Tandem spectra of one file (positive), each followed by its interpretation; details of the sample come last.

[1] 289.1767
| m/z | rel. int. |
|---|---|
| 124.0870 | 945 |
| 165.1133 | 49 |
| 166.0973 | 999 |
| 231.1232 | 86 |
By mass alone: 166.0973 C8H12N3O+. Observed at 11.5 min.

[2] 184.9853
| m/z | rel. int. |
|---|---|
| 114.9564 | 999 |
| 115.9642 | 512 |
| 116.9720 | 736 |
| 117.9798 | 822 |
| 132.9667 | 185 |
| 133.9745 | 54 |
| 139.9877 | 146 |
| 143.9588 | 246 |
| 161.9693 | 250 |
Likely inorganic or metal-containing ion. Observed at 11.5 min.

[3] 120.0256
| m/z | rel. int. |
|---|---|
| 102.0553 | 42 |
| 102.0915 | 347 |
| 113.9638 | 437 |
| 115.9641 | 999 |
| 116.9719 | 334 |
Likely inorganic or metal-containing ion. Observed at 11.5 min.

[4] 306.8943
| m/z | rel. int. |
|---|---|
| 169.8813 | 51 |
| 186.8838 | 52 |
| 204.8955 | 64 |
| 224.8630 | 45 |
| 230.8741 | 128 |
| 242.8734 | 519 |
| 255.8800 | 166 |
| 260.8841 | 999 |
Likely inorganic or metal-containing ion. Observed at 11.5 min.

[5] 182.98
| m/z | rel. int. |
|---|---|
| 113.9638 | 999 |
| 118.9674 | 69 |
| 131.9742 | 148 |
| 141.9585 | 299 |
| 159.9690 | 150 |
Likely inorganic or metal-containing ion. Observed at 11.5 min.

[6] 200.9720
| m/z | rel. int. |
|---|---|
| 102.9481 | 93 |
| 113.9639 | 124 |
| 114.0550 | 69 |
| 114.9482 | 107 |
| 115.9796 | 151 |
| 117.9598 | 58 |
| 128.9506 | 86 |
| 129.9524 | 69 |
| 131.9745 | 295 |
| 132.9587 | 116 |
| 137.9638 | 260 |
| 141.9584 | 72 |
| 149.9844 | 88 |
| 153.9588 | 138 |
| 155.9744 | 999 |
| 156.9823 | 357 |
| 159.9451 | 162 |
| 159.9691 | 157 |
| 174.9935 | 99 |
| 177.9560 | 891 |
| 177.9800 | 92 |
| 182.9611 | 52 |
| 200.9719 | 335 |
Likely inorganic or metal-containing ion. Observed at 11.6 min.

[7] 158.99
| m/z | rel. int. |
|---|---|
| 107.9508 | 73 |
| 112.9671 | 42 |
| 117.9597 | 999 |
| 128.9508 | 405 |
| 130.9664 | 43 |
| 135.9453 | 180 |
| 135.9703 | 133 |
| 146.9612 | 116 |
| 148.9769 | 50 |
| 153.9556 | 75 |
Likely inorganic or metal-containing ion. Observed at 11.6 min.

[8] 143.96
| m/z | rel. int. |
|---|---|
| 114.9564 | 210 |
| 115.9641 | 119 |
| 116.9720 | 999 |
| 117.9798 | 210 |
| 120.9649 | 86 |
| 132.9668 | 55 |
Likely inorganic or metal-containing ion. Observed at 11.6 min.

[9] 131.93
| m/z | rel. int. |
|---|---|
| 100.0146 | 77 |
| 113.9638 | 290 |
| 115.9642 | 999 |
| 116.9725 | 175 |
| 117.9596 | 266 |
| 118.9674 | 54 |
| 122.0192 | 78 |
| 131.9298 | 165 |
Likely inorganic or metal-containing ion. Observed at 11.6 min.

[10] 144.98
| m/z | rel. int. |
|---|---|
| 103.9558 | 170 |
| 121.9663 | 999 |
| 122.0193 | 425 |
Likely inorganic or metal-containing ion. A better scan would help confirm this. Observed at 11.6 min.

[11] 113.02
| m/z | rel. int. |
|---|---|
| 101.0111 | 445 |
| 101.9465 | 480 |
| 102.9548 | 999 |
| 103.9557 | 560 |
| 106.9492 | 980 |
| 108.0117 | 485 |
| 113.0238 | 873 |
Likely inorganic or metal-containing ion. Observed at 11.6 min.

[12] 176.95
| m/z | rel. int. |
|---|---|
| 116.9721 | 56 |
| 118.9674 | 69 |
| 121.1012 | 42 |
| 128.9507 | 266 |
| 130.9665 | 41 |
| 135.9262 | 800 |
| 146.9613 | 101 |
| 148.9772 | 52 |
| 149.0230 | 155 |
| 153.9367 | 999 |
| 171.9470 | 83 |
Likely inorganic or metal-containing ion. Observed at 11.6 min.

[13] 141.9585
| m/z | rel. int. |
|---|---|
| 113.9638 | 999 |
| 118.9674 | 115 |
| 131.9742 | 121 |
Likely inorganic or metal-containing ion. Observed at 11.6 min.

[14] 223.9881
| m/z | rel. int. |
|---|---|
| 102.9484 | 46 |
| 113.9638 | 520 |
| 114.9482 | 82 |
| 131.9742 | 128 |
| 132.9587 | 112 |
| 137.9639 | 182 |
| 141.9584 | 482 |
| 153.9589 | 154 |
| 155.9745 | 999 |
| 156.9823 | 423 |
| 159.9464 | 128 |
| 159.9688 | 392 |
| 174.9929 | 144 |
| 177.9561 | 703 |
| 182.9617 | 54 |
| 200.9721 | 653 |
Likely inorganic or metal-containing ion. Observed at 11.6 min.

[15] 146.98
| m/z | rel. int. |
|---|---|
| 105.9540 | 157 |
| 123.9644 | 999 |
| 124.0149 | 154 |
Likely inorganic or metal-containing ion. Observed at 11.6 min.

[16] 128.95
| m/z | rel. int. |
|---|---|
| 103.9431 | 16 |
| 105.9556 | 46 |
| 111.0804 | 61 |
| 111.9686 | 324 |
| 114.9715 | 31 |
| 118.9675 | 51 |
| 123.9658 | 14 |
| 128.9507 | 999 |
Likely inorganic or metal-containing ion. Observed at 11.6 min.

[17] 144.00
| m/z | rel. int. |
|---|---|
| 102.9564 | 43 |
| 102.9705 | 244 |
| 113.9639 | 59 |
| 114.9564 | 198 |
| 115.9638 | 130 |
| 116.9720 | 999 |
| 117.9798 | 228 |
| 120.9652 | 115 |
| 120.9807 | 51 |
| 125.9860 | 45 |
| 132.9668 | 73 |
Likely inorganic or metal-containing ion. Observed at 11.6 min.

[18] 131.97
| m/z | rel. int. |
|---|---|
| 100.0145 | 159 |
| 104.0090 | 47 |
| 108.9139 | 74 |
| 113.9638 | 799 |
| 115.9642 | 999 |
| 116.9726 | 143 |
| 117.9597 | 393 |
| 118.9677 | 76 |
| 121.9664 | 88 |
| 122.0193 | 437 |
Likely inorganic or metal-containing ion. Observed at 11.6 min.

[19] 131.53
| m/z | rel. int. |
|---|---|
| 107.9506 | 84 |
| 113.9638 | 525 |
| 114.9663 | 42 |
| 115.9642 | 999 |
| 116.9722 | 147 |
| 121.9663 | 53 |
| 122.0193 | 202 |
Likely inorganic or metal-containing ion. Observed at 11.6 min.

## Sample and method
Listed for the study as a whole: Homo sapiens, Felis catus
Mass spectrometer: qExactive
Method: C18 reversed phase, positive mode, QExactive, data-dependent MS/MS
Extract: 70% methanol swab extract
Dataset: Fermentation Festival Samples GNPS
